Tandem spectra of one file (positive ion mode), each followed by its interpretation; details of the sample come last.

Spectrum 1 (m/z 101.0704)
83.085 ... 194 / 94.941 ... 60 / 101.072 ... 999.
Ion formula probably C4H9N2O+. A better scan would help confirm this. Observed at 7.7 min.

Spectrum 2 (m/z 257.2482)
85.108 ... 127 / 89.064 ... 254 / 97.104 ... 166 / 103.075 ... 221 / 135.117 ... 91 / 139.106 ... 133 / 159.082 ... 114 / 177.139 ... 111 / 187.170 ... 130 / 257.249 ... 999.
Ion formula probably C16H33O2+. Observed at 7.5 min.

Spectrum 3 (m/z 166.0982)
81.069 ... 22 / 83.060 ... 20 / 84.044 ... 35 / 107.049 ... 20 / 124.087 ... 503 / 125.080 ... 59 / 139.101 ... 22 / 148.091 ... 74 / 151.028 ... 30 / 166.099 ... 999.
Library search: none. Ranked ion formulas (unconfirmed): C8H12N3O+ 0.74. If right, neutral C8H11N3O, [M+H]+. If C8H12N3O+: fragments: 124.087 C6H10N3+, 84.044 C4H6NO+, 81.069 C6H9+. Precursor loses C2H2O to 124.087. Observed at 7.7 min.

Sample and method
MS platform: impact
Study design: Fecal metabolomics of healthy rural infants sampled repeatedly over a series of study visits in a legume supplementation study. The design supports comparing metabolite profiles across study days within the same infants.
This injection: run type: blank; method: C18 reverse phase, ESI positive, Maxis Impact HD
Dataset: Malawi Legume Study
Keywords: Stool, metabolomics
